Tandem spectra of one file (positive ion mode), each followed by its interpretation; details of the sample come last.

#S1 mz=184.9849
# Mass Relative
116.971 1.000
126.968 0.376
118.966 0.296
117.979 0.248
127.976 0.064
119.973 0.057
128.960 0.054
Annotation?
Reads as inorganic or metal-containing ion. (p = 0.80). Eluted at 631 s.

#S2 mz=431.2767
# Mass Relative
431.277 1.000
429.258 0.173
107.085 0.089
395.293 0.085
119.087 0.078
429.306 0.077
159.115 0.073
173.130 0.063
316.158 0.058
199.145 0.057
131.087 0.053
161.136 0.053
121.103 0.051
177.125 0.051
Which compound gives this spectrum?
Ion formula probably C24H40NaO5+. Eluted at 347 s.

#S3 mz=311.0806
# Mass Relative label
156.076 1.000 C6H10N3O2+
108.044 0.423 C6H6NO+
156.011 0.391 C6H6NO2S+
92.050 0.234 C6H6N+
311.081 0.158 C12H15N4O4S+ precursor
154.061 0.105 C6H8N3O2+
245.102 0.099 C12H13N4O2+ loss of H2O2S
173.058 0.084
155.068 0.071
157.079 0.068
218.022 0.064 C6H8N3O4S+ loss of C6H7N
127.049 0.046 C5H7N2O2+
141.053 0.043
230.079 0.040
Annotation?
[M+H]+ of C12H14N4O4S, probably Sulfadimethoxine, COc1cc(NS(=O)(=O)c2ccc(N)cc2)nc(OC)n1. Class: Benzene and substituted derivatives. (p = 0.79). Eluted at 277 s.
Ranked candidates for C12H14N4O4S [M+H]+: Sulfadimethoxine, COc1cc(NS(=O)(=O)c2ccc(N)cc2)nc(OC)n1: 79%; sulphamoprine, COc1cc(OC)nc(NS(=O)(=O)c2ccc(N)cc2)n1: 9%; Sulfadoxine, COc1ncnc(NS(=O)(=O)c2ccc(N)cc2)c1OC: 5%; other: 7%

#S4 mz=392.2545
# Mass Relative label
120.080 1.000 C8H10N+
132.084 0.300
86.097 0.250 C5H12N+
233.165 0.234 C14H21N2O+
121.084 0.119
159.091 0.090 C10H11N2+
288.139 0.083
84.082 0.068 C5H10N+
245.187 0.063
213.122 0.056 C10H17N2O3+
130.063 0.048 C9H8N+
234.165 0.045
70.066 0.041 C4H8N+
107.088 0.036
Best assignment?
Tentatively Phe-Ile-Leu, CCC(C)C(NC(=O)C(N)Cc1ccccc1)C(=O)NC(CC(C)C)C(=O)O or a related isomer (C21H33N3O4, [M+H]+). Class: Polypeptides. (p = 0.52). Eluted at 269 s.

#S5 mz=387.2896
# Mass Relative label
369.280 1.000 C25H37O2+ loss of H2O
159.117 0.955 C12H15+
161.132 0.673 C12H17+
147.116 0.642 C11H15+
133.101 0.480 C10H13+
135.116 0.441 C10H15+
213.163 0.413 C16H21+
145.101 0.383 C11H13+
199.147 0.360 C15H19+
337.253 0.346 C24H33O+ loss of CH6O2
173.132 0.332 C13H17+
119.085 0.331 C9H11+
149.132 0.295 C11H17+
177.126 0.289 C12H17O+
Identity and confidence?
[M+H-2H2O]+ of C25H42O5; probably COC(=O)CCC(C)C1CCC2C3C(O)C(O)C4CC(O)CCC4(C)C3CCC12C or a near isomer. Class: Steroids and steroid derivatives. (p = 0.84). Eluted at 364 s.
Ranked candidates: COC(=O)CCC(C)C1CCC2C3C(O)C(O)C4CC(O)CCC4(C)C3CCC12C as [M+H-2H2O]+: 23%; COC(=O)CCC(C)C1CCC2C3C(O)CC4(O)CC(O)CCC4(C)C3CCC12C as [M+H-2H2O]+: 8%; COC(=O)CCC(C)C1CCC2C3CC(=O)C4CC(O)CCC4(C)C3CCC12C as [M+H-H2O]+: 4%; other: 65%

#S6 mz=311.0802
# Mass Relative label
156.076 1.000 C6H10N3O2+
263.082 0.731
108.044 0.394 C6H6NO+
156.011 0.362 C6H6NO2S+
311.080 0.204 C12H15N4O4S+ precursor
206.083 0.192
92.050 0.181 C6H6N+
245.104 0.141 C12H13N4O2+ loss of H2O2S
218.021 0.115 C6H8N3O4S+ loss of C6H7N
154.061 0.105 C6H8N3O2+
264.081 0.102
173.057 0.090 C6H9N2O4+
207.090 0.088
157.079 0.080
Annotation?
[M+H]+ of C12H14N4O4S, probably Sulfadimethoxine, COc1cc(NS(=O)(=O)c2ccc(N)cc2)nc(OC)n1. Class: Benzene and substituted derivatives. (p = 0.72). Eluted at 290 s.
Ranked candidates for C12H14N4O4S [M+H]+: Sulfadimethoxine, COc1cc(NS(=O)(=O)c2ccc(N)cc2)nc(OC)n1: 72%; sulphamoprine, COc1cc(OC)nc(NS(=O)(=O)c2ccc(N)cc2)n1: 11%; Sulfadoxine, COc1ncnc(NS(=O)(=O)c2ccc(N)cc2)c1OC: 9%; other: 8%

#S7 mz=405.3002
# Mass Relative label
369.279 1.000 C25H37O2+ loss of 2 H2O
159.117 0.698 C12H15+
161.132 0.632 C12H17+
147.116 0.482 C11H15+
133.101 0.349 C10H13+
173.132 0.348 C13H17+
135.116 0.310 C10H15+
337.253 0.293 C24H33O+ loss of CH8O3
370.283 0.285
213.165 0.256 C16H21+
199.146 0.239 C15H19+
119.085 0.233 C9H11+
145.101 0.233 C11H13+
149.132 0.230 C11H17+
Identity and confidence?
[M+H]+ of C25H40O4; probably COC(=O)CCC(C)C1CCC2C3CC(=O)C4CC(O)CCC4(C)C3CCC12C or a near isomer. Class: Steroids and steroid derivatives. (p = 0.84). Eluted at 365 s.
Ranked candidates for C25H40O4 [M+H]+: COC(=O)CCC(C)C1CCC2C3C(=O)CC4CC(O)CCC4(C)C3CCC12C: 24%; COC(=O)CCC(C)C1CCC2C3CC(=O)C4CC(O)CCC4(C)C3CCC12C: 8%; other: 68%

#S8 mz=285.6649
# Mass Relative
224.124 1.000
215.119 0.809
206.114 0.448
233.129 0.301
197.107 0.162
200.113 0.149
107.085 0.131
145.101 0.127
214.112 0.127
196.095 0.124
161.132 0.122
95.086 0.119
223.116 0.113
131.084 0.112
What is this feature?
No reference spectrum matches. No formula scored well. Eluted at 330 s.

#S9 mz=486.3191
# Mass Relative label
486.321 1.000 C29H44NO5+ precursor
484.301 0.151
171.117 0.097 C13H15+
233.152 0.090 C15H21O2+
147.116 0.087 C11H15+
468.307 0.075 C29H42NO4+ loss of H2O
161.132 0.074 C12H17+
156.073 0.066
187.148 0.064 C14H19+
145.101 0.061 C11H13+
173.133 0.061 C13H17+
251.181 0.059
121.099 0.059
133.101 0.057 C10H13+
Annotation?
Ion formula probably C29H44NO5+. (p = 0.52). Eluted at 292 s.

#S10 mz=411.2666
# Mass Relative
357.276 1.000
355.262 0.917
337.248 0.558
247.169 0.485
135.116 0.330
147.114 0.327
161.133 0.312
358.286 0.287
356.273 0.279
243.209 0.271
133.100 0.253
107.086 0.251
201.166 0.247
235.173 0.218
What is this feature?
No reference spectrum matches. No formula scored well. Small ions: 161.133 C12H17+, 107.086 C8H11+. Eluted at 394 s.

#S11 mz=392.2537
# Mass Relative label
120.080 1.000 C8H10N+
86.097 0.622 C5H12N+
279.172 0.271
199.179 0.246 C11H23N2O+
233.165 0.175 C14H21N2O+
166.090 0.101
159.090 0.093
121.084 0.090
132.084 0.075
280.172 0.068
130.086 0.056 C6H12NO2+
200.183 0.055
110.069 0.049
136.062 0.045
Which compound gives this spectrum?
Tentatively Leu-Ile-Phe, CCC(C)C(NC(=O)C(N)CC(C)C)C(=O)NC(Cc1ccccc1)C(=O)O or a related isomer (C21H33N3O4, [M+H]+). Class: Polypeptides. (p = 0.52). Eluted at 260 s.
Ranked candidates for C21H33N3O4 [M+H]+: Leu-Leu-Phe, CC(C)CC(N)C(=O)NC(CC(C)C)C(=O)NC(Cc1ccccc1)C(=O)O: 14%; Ile-Leu-Phe, CCC(C)C(N)C(=O)NC(CC(C)C)C(=O)NC(Cc1ccccc1)C(=O)O: 5%; Ile-Ile-Phe, CCC(C)C(N)C(=O)NC(C(=O)NC(Cc1ccccc1)C(=O)O)C(C)CC: 4%; Leu-Ile-Phe, CCC(C)C(NC(=O)C(N)CC(C)C)C(=O)NC(Cc1ccccc1)C(=O)O: 3%; other: 74%

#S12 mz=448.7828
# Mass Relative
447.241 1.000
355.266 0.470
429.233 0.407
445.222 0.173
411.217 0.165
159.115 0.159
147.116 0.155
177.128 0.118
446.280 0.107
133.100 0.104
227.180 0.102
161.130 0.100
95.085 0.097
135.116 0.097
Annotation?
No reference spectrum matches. No formula scored well. Small ions: 95.085 C7H11+. Eluted at 333 s.

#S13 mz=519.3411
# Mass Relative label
501.332 1.000 C29H45N2O5+ loss of H2O
519.340 0.929 C29H47N2O6+ precursor
483.326 0.563
502.334 0.319
484.324 0.194
517.314 0.177
465.315 0.164
156.077 0.106
173.132 0.096 C13H17+
147.117 0.093 C11H15+
466.308 0.091
516.305 0.090
502.275 0.080
499.311 0.078
Identity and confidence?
Ion formula probably C29H47N2O6+. (p = 0.52). Eluted at 302 s.

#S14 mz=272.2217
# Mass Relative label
254.212 1.000 C15H28NO2+ loss of H2O
272.223 0.382 C15H30NO3+ precursor
137.022 0.205
225.054 0.179
222.186 0.178 C14H24NO+ loss of CH6O2
255.212 0.167
215.068 0.118
197.058 0.100
253.049 0.084
123.044 0.083 C7H7O2+
95.087 0.071
107.049 0.053 C7H7O+
84.082 0.048 C5H10N+
163.039 0.046
Identity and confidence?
Ion formula probably C15H30NO3+. (p = 0.60). Eluted at 256 s.
Ranked candidates for C15H29NO3 [M+H]+: COC(=O)CCCCCCCC1CCC(O)C(C)N1: 50%; other: 50%

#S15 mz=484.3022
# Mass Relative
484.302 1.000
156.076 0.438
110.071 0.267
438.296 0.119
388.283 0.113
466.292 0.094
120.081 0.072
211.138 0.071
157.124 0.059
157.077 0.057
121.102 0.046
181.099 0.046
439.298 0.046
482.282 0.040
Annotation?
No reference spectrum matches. No formula scored well. Precursor loses H2O to 466.292, CH2O2 to 438.296. Small ions: 121.102 C9H13+, 120.081 C8H10N+. Commonly read as 120.081 (phenylalanine immonium), though other structures fit. Eluted at 275 s.

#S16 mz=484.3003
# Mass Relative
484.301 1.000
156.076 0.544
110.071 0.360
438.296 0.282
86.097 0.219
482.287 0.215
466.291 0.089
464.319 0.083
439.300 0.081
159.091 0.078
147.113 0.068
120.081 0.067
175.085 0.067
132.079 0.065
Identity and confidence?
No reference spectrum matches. Tentative formulas, best first: C28H42N3O2S+ (81% of fragment height). Precursor loses H2O to 466.291, CH2O2 to 438.296. Small ions: 120.081 C8H10N+, 86.097 C5H12N+. Commonly read as 86.097 (leucine or isoleucine immonium), though other structures fit. Eluted at 266 s.

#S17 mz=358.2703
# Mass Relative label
86.096 1.000 C5H12N+
199.181 0.416 C11H23N2O+
170.058 0.188 C11H8NO+
245.186 0.140 C12H25N2O3+
187.143 0.125 C9H19N2O2+
120.080 0.093 C8H10N+
110.071 0.084 C5H8N3+
130.086 0.076 C6H12NO2+
132.103 0.073
87.101 0.070
146.116 0.066 C7H16NO2+
137.057 0.065 C3H9N2O4+
341.112 0.054
200.184 0.050
Annotation?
Likely formula C18H35N3O4 ([M+H]+, ion C18H36N3O4+). (p = 0.93). Eluted at 257 s.
Ranked candidates for C18H35N3O4 [M+H]+: Leu-leu-leu, CC(C)CC(N)C(=O)NC(CC(C)C)C(=O)NC(CC(C)C)C(=O)O: 15%; Ile-Ile-Ile, CCC(C)C(N)C(=O)NC(C(=O)NC(C(=O)O)C(C)CC)C(C)CC: 4%; other: 81%

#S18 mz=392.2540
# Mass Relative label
120.080 1.000 C8H10N+
86.098 0.434 C5H12N+
121.083 0.171
233.163 0.150 C14H21N2O+
132.083 0.098
199.179 0.097 C11H23N2O+
279.172 0.077
245.188 0.074 C17H25O+
215.102 0.069 C9H15N2O4+
359.266 0.065
342.238 0.057 C17H32N3O4+ loss of C4H2
130.062 0.054
390.229 0.054
110.074 0.050
Annotation?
Tentatively Phe-Leu-Ile, CCC(C)C(NC(=O)C(CC(C)C)NC(=O)C(N)Cc1ccccc1)C(=O)O or a related isomer (C21H33N3O4, [M+H]+). Class: Polypeptides. (p = 0.52). Eluted at 268 s.

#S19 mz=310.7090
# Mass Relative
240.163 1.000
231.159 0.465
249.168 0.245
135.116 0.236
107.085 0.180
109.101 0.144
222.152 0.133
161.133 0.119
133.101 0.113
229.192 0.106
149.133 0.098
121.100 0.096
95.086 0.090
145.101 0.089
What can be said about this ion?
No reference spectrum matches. No formula scored well. Small ions: 107.085 C8H11+, 95.086 C7H11+. Eluted at 465 s.

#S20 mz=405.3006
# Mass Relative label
369.279 1.000 C25H37O2+ loss of 2 H2O
159.116 0.819 C12H15+
133.101 0.379 C10H13+
337.252 0.353 C24H33O+ loss of CH8O3
161.133 0.322 C12H17+
147.116 0.298 C11H15+
145.100 0.293 C11H13+
199.147 0.266 C15H19+
173.131 0.265 C13H17+
355.264 0.254 C24H35O2+ loss of CH6O2
370.281 0.251
387.289 0.217 C25H39O3+ loss of H2O
121.100 0.201 C9H13+
135.116 0.201 C10H15+
What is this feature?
[M+H]+ of C25H40O4; probably COC(=O)CCC(C)C1CCC2C3CC(=O)C4CC(O)CCC4(C)C3CCC12C or a near isomer. Class: Steroids and steroid derivatives. (p = 0.84). Eluted at 379 s.
Ranked candidates for C25H40O4 [M+H]+: COC(=O)CCC(C)C1CCC2C3C(=O)CC4CC(O)CCC4(C)C3CCC12C: 24%; COC(=O)CCC(C)C1CCC2C3CC(=O)C4CC(O)CCC4(C)C3CCC12C: 8%; other: 68%

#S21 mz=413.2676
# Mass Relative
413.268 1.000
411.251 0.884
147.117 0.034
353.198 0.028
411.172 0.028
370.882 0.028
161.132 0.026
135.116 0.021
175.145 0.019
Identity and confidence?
Ion formula C24H38NaO4+; adduct and structure open. This scan alone may not settle the call. Eluted at 376 s.

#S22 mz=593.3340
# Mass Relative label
344.172 1.000
343.165 0.949
593.334 0.384 C33H45N4O6+ precursor
468.250 0.225
345.176 0.215
469.256 0.179 C28H37O6+
591.319 0.090
470.260 0.053
467.239 0.038
466.235 0.038
346.179 0.024
What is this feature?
Likely formula C33H44N4O6 ([M+H]+, ion C33H45N4O6+). Class: Tetrapyrroles and derivatives. (p = 0.88). Eluted at 284 s.
Ranked candidates for C33H44N4O6 [M+H]+: CCC1=C(C)C(=O)NC1CC1=NC(=Cc2[nH]c(CC3NC(=O)C(CC)C3C)c(C)c2CCC(=O)O)C(CCC(=O)O)=C1C (in silico): 12%; CCC=C(C)C(Cc1[nH]c(C=C2N=C(CC3NC(=O)C(C)=C3CC)C(C)=C2CCC(=O)O)c(CCC(=O)O)c1C)NC=O: 4%; other: 84%

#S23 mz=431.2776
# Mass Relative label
431.277 1.000 C24H40NaO5+ precursor
429.264 0.154
159.117 0.090 C12H15+
147.117 0.077 C11H15+
428.345 0.060
119.086 0.057 C9H11+
135.116 0.055 C10H15+
355.263 0.054
145.101 0.053 C11H13+
413.307 0.053
131.086 0.047 C10H11+
373.282 0.047
411.224 0.045
Identity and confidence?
Ion formula probably C24H40NaO5+. (p = 0.56). Eluted at 334 s.

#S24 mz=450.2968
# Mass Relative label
450.297 1.000 C24H40N3O5+ precursor
110.072 0.425 C5H8N3+
156.075 0.339 C6H10N3O2+
404.293 0.309 C23H38N3O3+ loss of CH2O2
447.272 0.147
405.288 0.126
448.277 0.113
369.070 0.091
140.069 0.085 C7H10NO2+
136.064 0.069
95.062 0.060
406.310 0.055
387.077 0.048
111.077 0.045
What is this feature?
Ion formula C24H40N3O5+; adduct and structure open. This scan alone may not settle the call. (p = 0.93). Eluted at 291 s.

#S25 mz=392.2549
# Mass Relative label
120.081 1.000 C8H10N+
86.097 0.629 C5H12N+
279.170 0.203 C15H23N2O3+
199.179 0.182 C11H23N2O+
233.165 0.128 C14H21N2O+
355.073 0.128
159.090 0.110 C10H11N2+
132.084 0.071
130.087 0.069 C6H12NO2+
130.065 0.065 C9H8N+
373.090 0.065
227.174 0.061 C12H23N2O2+
121.086 0.060
390.224 0.050
Annotation?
Tentatively Leu-Ile-Phe, CCC(C)C(NC(=O)C(N)CC(C)C)C(=O)NC(Cc1ccccc1)C(=O)O or a related isomer (C21H33N3O4, [M+H]+). (p = 0.52). Eluted at 262 s.
Ranked candidates for C21H33N3O4 [M+H]+: Leu-Leu-Phe, CC(C)CC(N)C(=O)NC(CC(C)C)C(=O)NC(Cc1ccccc1)C(=O)O: 23%; Ile-Leu-Phe, CCC(C)C(N)C(=O)NC(CC(C)C)C(=O)NC(Cc1ccccc1)C(=O)O: 4%; Leu-Ile-Phe, CCC(C)C(NC(=O)C(N)CC(C)C)C(=O)NC(Cc1ccccc1)C(=O)O: 3%; other: 70%

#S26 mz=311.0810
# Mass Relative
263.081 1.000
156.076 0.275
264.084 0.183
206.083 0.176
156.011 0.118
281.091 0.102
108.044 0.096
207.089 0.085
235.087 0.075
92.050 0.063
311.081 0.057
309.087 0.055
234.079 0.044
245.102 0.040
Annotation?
Ion formula C12H15N4O4S+; adduct and structure open. Eluted at 284 s.

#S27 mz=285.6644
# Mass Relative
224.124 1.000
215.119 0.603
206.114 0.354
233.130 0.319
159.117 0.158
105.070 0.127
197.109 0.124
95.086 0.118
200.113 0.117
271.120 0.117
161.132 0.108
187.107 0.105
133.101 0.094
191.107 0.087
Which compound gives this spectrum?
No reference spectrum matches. No formula scored well. Eluted at 326 s.

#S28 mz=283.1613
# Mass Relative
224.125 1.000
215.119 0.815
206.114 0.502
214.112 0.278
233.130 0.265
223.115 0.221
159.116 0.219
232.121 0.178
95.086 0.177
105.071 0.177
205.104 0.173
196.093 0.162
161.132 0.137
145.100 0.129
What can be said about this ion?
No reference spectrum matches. No formula scored well. Small ions: 95.086 C7H11+. Eluted at 332 s.

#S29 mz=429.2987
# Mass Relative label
429.298 1.000 C27H41O4+ precursor
427.280 0.239
161.131 0.127 C12H17+
271.203 0.113 C19H27O+
121.102 0.105 C9H13+
147.118 0.091 C11H15+
119.086 0.084 C9H11+
255.209 0.083 C19H27+
273.223 0.082 C19H29O+
201.169 0.075
105.067 0.068
203.179 0.060 C15H23+
159.117 0.057 C12H15+
135.115 0.056
Which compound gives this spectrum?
Ion formula probably C27H41O4+. (p = 0.81). Eluted at 447 s.

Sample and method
Species: Mus musculus
Acquired on: maXis
Study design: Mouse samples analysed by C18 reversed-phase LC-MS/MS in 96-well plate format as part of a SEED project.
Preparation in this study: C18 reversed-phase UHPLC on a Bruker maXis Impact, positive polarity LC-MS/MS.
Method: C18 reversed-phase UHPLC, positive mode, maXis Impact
Title: SEED - select analysis files
Tags: SEED
